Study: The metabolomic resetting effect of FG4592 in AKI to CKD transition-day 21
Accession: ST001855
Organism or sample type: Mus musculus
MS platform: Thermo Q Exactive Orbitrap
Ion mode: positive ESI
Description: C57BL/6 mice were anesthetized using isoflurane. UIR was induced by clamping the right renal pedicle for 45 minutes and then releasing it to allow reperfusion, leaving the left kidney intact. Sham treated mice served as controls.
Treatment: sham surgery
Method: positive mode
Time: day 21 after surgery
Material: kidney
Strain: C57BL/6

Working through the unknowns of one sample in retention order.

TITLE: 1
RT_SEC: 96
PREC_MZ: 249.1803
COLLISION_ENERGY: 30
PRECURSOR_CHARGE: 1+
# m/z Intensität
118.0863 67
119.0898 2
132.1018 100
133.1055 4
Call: Tentative composition C11H25N2O4+.
Assigned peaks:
- m/z 132.1018 C6H14NO2+
- m/z 118.0863 C5H12NO2+

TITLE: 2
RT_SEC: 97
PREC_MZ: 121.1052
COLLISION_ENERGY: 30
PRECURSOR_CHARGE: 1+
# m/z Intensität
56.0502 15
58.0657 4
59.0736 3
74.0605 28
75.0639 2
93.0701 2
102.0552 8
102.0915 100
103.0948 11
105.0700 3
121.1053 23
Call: The ion is C5H14NO2+. The selected precursor is its M+1 isotope peak. The spectrum may be mixed.

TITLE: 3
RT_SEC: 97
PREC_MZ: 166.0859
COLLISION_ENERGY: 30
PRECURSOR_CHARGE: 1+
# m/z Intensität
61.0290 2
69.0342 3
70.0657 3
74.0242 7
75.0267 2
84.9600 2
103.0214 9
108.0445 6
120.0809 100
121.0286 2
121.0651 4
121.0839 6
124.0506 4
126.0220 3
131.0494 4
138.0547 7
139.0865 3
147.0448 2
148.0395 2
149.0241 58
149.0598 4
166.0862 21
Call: Likely Phenylalanine, NC(Cc1ccccc1)C(=O)O (C9H11NO2, [M+H]+).
Structure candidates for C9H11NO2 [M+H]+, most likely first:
- Phenylalanine, NC(Cc1ccccc1)C(=O)O (0.82)
- none of these (0.18)
Assigned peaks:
- m/z 166.0862 precursor
- m/z 138.0547 C7H8NO2+ (loss of C2H4)
- m/z 120.0809 C8H10N+ phenylalanine immonium
- m/z 108.0445 C6H6NO+ (loss of C3H6O)
- m/z 74.0242 C2H4NO2+ (loss of C7H8)

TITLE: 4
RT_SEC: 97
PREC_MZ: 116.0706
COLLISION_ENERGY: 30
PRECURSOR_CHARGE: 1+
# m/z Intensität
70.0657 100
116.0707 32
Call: The ion is C5H10NO2+. Class: Carboxylic acids and derivatives. Possibly formed in the source.
Assigned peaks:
- m/z 116.0707 precursor
- m/z 70.0657 C4H8N+ (loss of CH2O2)

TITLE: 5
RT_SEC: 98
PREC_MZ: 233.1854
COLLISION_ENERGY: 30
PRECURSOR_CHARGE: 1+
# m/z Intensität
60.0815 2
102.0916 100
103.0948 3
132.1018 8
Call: Tentative composition C11H25N2O3+.
Assigned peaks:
- m/z 132.1018 C6H14NO2+
- m/z 102.0916 C5H12NO+

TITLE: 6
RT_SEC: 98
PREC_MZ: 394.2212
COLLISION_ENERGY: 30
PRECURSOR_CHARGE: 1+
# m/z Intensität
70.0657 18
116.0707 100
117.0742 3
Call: Tentative composition C21H32NO6+.
Structure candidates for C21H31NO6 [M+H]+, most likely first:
- COC1COC(=O)CC=CC(C)COC(=O)C2CCCN2C(=O)CC=CC1C (0.06)
- Cc1c(CCCCC(=O)O)oc(CCCCC(=O)N2CCCC2C(=O)O)c1C (in silico) (0.05)
- none of these (0.89)
Assigned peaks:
- m/z 116.0707 C5H10NO2+
- m/z 70.0657 C4H8N+

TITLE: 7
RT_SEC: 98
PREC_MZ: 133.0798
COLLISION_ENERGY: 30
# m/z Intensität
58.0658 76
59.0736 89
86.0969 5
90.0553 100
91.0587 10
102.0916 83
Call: Likely Creatine, CN(CC(=O)O)C(=N)N (C4H9N3O2, [M+H]+). Class: Carboxylic acids and derivatives. The selected precursor is its M+1 isotope peak. The spectrum may be mixed.

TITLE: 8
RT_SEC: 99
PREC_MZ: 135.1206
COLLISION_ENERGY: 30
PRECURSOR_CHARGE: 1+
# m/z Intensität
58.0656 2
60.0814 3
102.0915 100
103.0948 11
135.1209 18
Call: Ion C6H16NO2+, likely [M]+ of C6H16NO2; structure open. The selected precursor is its M+1 isotope peak.

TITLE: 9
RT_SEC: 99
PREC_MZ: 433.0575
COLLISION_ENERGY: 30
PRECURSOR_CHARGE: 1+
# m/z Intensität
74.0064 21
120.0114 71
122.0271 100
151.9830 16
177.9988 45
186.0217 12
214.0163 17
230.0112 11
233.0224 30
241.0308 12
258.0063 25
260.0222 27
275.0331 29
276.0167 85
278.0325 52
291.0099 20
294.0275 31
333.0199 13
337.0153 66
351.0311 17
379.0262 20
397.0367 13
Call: Tentative formulas, best first: C14H18N4O8PS+ 0.22. Losses from the precursor: 2 H2O to 397.0367, 3 H2O to 379.0262.

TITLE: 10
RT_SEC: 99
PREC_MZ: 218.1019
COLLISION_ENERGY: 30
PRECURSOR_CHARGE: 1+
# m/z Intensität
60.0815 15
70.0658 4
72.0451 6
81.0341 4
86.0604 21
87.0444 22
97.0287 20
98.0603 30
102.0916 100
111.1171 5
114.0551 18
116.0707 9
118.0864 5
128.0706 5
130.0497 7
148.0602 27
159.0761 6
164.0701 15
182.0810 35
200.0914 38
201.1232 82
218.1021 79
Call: Tentative composition C9H16NO5+.
Assigned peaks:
- m/z 218.1021 precursor
- m/z 200.0914 C9H14NO4+ (loss of H2O)
- m/z 182.0810 C9H12NO3+ (loss of 2 H2O)
- m/z 164.0701 C9H10NO2+ (loss of 3 H2O)
- m/z 148.0602 C5H10NO4+ (loss of C4H6O)
- m/z 130.0497 C5H8NO3+ (loss of C4H8O2)
- m/z 128.0706 C6H10NO2+ (loss of C3H6O3)
- m/z 118.0864 C5H12NO2+
- m/z 116.0707 C5H10NO2+
- m/z 114.0551 C5H8NO2+
- m/z 111.1171 C8H15+
- m/z 102.0916 C5H12NO+
- m/z 98.0603 C5H8NO+
- m/z 97.0287 C5H5O2+
- m/z 87.0444 C4H7O2+
- m/z 86.0604 C4H8NO+
- m/z 81.0341 C5H5O+
- m/z 72.0451 C3H6NO+
- m/z 70.0658 C4H8N+
- m/z 60.0815 C3H10N+

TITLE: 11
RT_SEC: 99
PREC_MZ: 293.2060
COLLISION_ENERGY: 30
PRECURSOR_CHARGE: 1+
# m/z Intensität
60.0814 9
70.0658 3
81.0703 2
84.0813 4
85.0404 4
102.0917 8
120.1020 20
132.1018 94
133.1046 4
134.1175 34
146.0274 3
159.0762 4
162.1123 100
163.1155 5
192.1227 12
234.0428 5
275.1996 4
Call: Tentative formulas, best first: C13H29N2O5+ 0.29. Small ions: 134.1175 C6H16NO2+, 132.1018 C6H14NO2+, 120.1020 C5H14NO2+, 102.0917 C5H12NO+, 60.0814 C3H10N+.

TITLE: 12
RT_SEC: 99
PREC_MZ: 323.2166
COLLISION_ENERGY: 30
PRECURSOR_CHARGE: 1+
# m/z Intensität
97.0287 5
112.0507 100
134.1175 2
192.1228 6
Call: Small ions: 112.0507 C4H6N3O+, 97.0287 C5H5O2+.

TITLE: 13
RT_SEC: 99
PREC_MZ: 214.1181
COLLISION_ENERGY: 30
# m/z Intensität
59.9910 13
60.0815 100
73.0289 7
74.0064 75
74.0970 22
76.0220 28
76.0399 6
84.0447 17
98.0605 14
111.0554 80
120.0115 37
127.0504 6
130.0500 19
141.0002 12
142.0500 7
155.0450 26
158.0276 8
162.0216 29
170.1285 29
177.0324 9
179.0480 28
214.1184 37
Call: Tentative composition C9H16N3O3+. The spectrum may be mixed.
Structure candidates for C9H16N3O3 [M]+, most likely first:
- C[N+](C)(C)C(Cc1c[nH]c(=O)[nH]1)C(=O)O (in silico) (0.11)
- none of these (0.89)
Assigned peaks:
- m/z 214.1184 precursor
- m/z 170.1285 C8H16N3O+ (loss of CO2)
- m/z 155.0450 C6H7N2O3+ (loss of C3H9N)
- m/z 142.0500 C6H8NO3+ (loss of C3H8N2)
- m/z 130.0500 C5H8NO3+ (loss of C4H8N2)
- m/z 127.0504 C5H7N2O2+ (loss of C4H9NO)
- m/z 111.0554 C5H7N2O+
- m/z 98.0605 C5H8NO+
- m/z 84.0447 C4H6NO+
- m/z 76.0399 C2H6NO2+
- m/z 74.0970 C4H12N+
- m/z 73.0289 C3H5O2+
- m/z 60.0815 C3H10N+

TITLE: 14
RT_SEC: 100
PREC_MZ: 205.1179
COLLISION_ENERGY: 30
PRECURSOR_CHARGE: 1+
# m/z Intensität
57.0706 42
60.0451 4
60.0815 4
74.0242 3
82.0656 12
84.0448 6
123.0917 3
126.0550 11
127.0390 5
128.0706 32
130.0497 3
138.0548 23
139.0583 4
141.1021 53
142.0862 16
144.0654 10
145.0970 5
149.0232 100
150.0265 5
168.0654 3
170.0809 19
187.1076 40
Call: The ion is C8H17N2O4+. Class: Carboxylic acids and derivatives.
Assigned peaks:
- m/z 187.1076 C8H15N2O3+ (loss of H2O)
- m/z 170.0809 C8H12NO3+ (loss of H2O + NH3)
- m/z 145.0970 C6H13N2O2+ (loss of C2H4O2)
- m/z 144.0654 C6H10NO3+ (loss of C2H7NO)
- m/z 142.0862 C7H12NO2+ (loss of CH5NO2)
- m/z 141.1021 C7H13N2O+ (loss of CH2O2 + H2O)
- m/z 138.0548 C7H8NO2+ (loss of CH9NO2)
- m/z 128.0706 C6H10NO2+ (loss of C2H7NO2)
- m/z 127.0390 C6H7O3+ (loss of C2H10N2O)
- m/z 126.0550 C6H8NO2+ (loss of C2H9NO2)
- m/z 84.0448 C4H6NO+
- m/z 82.0656 C5H8N+
- m/z 60.0815 C3H10N+
- m/z 57.0706 C4H9+

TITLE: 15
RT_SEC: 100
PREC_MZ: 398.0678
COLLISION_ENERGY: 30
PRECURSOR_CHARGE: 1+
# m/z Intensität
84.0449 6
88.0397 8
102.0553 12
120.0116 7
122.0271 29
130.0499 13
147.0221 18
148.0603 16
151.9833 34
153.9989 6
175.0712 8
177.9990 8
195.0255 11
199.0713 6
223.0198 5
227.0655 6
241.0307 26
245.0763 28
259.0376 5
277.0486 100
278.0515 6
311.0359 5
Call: Tentative composition C12H20N3O8S2+.
Assigned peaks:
- m/z 277.0486 C9H13N2O6S+
- m/z 245.0763 C9H13N2O6+
- m/z 241.0307 C6H13N2O4S2+
- m/z 223.0198 C5H7N2O8+
- m/z 199.0713 C8H11N2O4+
- m/z 175.0712 C6H11N2O4+
- m/z 148.0603 C5H10NO4+
- m/z 147.0221 C4H7N2O2S+
- m/z 130.0499 C5H8NO3+
- m/z 122.0271 C3H8NO2S+
- m/z 120.0116 C3H6NO2S+
- m/z 102.0553 C4H8NO2+
- m/z 88.0397 C3H6NO2+
- m/z 84.0449 C4H6NO+

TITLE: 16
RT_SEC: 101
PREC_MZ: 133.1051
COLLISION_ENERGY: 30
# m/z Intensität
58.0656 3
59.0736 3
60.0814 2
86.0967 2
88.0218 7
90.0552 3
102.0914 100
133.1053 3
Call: The ion is C6H14NO2+. The selected precursor is its M+1 isotope peak.

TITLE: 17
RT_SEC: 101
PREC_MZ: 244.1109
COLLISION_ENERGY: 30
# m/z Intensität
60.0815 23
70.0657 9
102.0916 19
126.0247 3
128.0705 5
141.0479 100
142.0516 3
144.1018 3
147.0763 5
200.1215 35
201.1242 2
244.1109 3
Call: Likely S-methyl-ergothioneine, CSc1ncc(CC(C(=O)[O-])[N+](C)(C)C)[nH]1 (C10H17N3O2S, [M+H]+). Class: Carboxylic acids and derivatives.
Structure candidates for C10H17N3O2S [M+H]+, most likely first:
- S-methyl-ergothioneine, CSc1ncc(CC(C(=O)[O-])[N+](C)(C)C)[nH]1 (0.78)
- none of these (0.22)
Assigned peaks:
- m/z 244.1109 precursor
- m/z 200.1215 C9H18N3S+ (loss of CO2)
- m/z 141.0479 C6H9N2S+
- m/z 128.0705 C6H10NO2+
- m/z 102.0916 C5H12NO+
- m/z 70.0657 C4H8N+
- m/z 60.0815 C3H10N+ protonated trimethylamine

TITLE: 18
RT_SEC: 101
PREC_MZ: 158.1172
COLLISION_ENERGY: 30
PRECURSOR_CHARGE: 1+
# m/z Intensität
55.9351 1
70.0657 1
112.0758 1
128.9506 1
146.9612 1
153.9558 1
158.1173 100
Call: Ion C8H16NO2+, likely [M+H]+ of C8H15NO2; structure open.

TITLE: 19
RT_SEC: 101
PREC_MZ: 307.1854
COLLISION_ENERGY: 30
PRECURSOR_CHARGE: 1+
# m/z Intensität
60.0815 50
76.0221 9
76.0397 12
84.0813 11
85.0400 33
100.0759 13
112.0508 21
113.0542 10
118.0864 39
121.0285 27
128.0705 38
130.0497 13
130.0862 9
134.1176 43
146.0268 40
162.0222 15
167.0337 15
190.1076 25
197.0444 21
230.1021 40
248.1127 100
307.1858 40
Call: Losses from the precursor: C3H9N to 248.1127. Small ions: 134.1176 C6H16NO2+, 130.0862 C6H12NO2+, 130.0497 C5H8NO3+, 128.0705 C6H10NO2+, 118.0864 C5H12NO2+, 112.0508 C4H6N3O+, 100.0759 C5H10NO+, 85.0400 C3H5N2O+, 84.0813 C5H10N+, 76.0397 C2H6NO2+.

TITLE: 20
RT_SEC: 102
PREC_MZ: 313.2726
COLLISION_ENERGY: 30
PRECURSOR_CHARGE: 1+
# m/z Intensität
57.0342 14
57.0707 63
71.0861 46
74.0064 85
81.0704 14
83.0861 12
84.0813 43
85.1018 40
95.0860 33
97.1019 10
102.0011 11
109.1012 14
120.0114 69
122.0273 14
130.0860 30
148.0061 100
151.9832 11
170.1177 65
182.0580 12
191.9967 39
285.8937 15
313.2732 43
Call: Small ions: 109.1012 C8H13+, 97.1019 C7H13+, 95.0860 C7H11+, 85.1018 C6H13+, 84.0813 C5H10N+, 83.0861 C6H11+, 81.0704 C6H9+, 71.0861 C5H11+. Commonly read as 84.0813 (lysine or pipecolate immonium), though other structures fit.

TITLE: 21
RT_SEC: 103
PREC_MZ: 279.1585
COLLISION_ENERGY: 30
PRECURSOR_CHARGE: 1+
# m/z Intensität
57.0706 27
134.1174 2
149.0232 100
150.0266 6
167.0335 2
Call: Tentatively Dibutyl phthalate, CCCCOC(=O)c1ccccc1C(=O)OCCCC or a related isomer (C16H22O4, [M+H]+). Class: Benzene and substituted derivatives.
Structure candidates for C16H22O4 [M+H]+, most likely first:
- Dibutyl phthalate, CCCCOC(=O)c1ccccc1C(=O)OCCCC (0.55)
- Diisobutyl phthalate, CC(C)COC(=O)c1ccccc1C(=O)OCC(C)C (0.11)
- none of these (0.34)
Assigned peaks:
- m/z 149.0232 C8H5O3+
- m/z 57.0706 C4H9+

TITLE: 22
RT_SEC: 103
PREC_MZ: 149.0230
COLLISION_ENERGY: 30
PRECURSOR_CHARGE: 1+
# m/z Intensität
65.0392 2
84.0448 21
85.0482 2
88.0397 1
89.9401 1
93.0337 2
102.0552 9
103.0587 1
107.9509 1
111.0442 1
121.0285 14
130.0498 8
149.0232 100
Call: Tentative composition C8H5O3+.
